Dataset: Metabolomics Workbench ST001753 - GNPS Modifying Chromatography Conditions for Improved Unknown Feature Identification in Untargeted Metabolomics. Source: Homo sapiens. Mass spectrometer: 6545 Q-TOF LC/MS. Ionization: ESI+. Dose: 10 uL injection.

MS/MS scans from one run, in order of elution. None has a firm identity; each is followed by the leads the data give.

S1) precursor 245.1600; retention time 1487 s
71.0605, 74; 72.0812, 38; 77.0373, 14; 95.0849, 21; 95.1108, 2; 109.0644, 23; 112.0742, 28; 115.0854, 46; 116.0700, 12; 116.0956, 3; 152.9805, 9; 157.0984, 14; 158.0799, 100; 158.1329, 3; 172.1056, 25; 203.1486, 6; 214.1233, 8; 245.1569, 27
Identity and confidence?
Likely formula C10H20N4O3 ([M+H]+, ion C10H21N4O3+).
Peaks: 71.0605 C3H7N2+ | 72.0812 C4H10N+ | 95.0849 C7H11+ | 109.0644 C7H9O+ | 116.0700 C5H10NO2+

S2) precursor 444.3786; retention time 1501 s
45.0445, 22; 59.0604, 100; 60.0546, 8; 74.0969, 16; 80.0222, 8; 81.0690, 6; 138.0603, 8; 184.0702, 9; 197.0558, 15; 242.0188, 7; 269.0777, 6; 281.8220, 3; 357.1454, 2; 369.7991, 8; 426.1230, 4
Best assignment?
Ranked ion formulas (unconfirmed): C24H50N3O4+ 0.52. Top candidate: [M+H]+ of C24H49N3O4. If C24H50N3O4+: fragment formulas: 81.0690 C6H9+, 74.0969 C4H12N+, 59.0604 C2H7N2+.

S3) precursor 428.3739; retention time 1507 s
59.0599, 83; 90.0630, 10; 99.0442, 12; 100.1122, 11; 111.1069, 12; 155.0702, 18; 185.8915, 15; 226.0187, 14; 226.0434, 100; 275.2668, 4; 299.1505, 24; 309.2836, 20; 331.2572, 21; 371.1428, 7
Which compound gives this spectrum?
Low-mass fragments fit 155.0702 C8H11O3+, 100.1122 C6H14N+, 99.0442 C5H7O2+, 59.0599 C2H7N2+.

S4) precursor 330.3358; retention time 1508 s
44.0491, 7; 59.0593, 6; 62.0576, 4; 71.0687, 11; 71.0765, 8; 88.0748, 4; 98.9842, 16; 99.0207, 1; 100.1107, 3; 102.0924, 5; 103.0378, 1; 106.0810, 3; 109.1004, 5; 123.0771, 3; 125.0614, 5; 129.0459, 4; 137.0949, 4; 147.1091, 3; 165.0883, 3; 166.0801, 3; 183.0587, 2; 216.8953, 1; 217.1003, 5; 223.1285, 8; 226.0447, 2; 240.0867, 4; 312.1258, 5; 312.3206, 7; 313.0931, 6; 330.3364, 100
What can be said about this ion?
Tentative composition C20H44NO2+.

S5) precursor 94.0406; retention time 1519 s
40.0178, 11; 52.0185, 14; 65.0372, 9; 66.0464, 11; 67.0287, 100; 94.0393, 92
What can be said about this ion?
Neutral losses: HCN to 67.0287, CO to 66.0464. Low-mass fragments fit 67.0287 C3H3N2+, 52.0185 C3H2N+, 40.0178 C2H2N+.

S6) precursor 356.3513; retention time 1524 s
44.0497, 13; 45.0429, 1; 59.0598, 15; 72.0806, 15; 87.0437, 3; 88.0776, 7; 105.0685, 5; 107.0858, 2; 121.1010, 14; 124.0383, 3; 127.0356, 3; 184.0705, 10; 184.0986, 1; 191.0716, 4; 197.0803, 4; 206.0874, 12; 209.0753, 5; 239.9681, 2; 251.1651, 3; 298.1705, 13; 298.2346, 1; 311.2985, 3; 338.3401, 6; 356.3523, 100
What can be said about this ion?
Neutral losses: H2O to 338.3401. Low-mass fragments fit 121.1010 C9H13+, 107.0858 C8H11+, 87.0437 C4H7O2+, 72.0806 C4H10N+, 59.0598 C2H7N2+, 44.0497 C2H6N+.

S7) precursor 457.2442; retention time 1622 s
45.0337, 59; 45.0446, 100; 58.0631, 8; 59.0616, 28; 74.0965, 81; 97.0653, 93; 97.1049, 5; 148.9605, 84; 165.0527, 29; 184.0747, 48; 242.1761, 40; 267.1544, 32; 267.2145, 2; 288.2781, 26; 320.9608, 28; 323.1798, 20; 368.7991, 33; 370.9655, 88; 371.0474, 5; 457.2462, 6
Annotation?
Low-mass fragments fit 97.0653 C6H9O+, 74.0965 C4H12N+, 45.0337 C2H5O+.

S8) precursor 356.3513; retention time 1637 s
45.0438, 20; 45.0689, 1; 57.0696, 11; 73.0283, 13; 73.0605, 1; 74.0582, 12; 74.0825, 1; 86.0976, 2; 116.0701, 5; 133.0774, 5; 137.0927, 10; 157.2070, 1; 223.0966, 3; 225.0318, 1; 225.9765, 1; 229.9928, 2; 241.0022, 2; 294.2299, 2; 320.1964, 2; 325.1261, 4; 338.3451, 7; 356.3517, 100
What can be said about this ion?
Tentative composition C22H46NO2+.

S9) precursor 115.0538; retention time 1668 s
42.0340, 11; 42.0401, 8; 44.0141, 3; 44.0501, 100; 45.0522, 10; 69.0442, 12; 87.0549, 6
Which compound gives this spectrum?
Unknown.

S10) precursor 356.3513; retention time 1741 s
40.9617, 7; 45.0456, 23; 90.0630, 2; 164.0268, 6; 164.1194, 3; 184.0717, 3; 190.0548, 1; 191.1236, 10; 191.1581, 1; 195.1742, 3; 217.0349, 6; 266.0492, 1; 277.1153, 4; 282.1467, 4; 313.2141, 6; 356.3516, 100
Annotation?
Tentative composition C22H46NO2+.

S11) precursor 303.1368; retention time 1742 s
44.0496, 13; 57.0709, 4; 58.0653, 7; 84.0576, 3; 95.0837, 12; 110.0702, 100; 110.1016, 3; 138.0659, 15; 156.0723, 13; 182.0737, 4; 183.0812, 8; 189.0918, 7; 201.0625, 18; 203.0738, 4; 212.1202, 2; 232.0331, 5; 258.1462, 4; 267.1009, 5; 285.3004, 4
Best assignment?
Low-mass fragments fit 58.0653 C3H8N+, 44.0496 C2H6N+.

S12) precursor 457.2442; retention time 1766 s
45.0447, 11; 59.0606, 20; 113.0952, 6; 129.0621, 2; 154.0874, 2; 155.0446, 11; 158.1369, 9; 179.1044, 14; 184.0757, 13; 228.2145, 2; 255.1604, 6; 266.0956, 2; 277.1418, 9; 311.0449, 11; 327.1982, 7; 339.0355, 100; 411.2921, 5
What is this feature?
Low-mass fragments fit 155.0446 C6H7N2O3+, 59.0606 C2H7N2+.

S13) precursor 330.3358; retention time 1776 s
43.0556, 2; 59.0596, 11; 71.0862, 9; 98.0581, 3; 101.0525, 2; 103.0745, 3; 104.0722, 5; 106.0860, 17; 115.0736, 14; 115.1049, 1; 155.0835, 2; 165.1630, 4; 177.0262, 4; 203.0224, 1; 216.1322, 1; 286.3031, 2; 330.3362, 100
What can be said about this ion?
The ion is C20H44NO2+.

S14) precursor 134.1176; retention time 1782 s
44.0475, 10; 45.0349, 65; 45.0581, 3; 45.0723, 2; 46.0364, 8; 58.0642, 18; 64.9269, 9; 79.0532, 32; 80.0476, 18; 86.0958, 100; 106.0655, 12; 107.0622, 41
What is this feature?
Tentative composition C6H16NO2+. This spectrum alone may not be enough to confirm it.

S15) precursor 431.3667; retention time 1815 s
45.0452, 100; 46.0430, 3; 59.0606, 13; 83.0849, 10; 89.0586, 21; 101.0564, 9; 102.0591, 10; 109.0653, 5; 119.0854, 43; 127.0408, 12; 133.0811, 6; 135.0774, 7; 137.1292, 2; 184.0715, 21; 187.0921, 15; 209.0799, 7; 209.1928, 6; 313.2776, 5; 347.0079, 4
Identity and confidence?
Low-mass fragments fit 119.0854 C9H11+, 109.0653 C7H9O+, 83.0849 C6H11+, 59.0606 C2H7N2+.

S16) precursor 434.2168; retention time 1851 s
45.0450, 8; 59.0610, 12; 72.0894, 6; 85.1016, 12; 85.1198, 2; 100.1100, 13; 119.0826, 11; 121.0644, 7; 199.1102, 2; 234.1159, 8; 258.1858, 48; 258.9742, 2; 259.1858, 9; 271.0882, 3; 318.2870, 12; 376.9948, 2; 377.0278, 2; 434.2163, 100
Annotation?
Tentatively dextrorphan O-glucuronide, CN1CCC23CCCCC2C1Cc1ccc(OC2OC(C(=O)O)C(O)C(O)C2O)cc13 or a related isomer (C23H31NO7, [M+H]+).
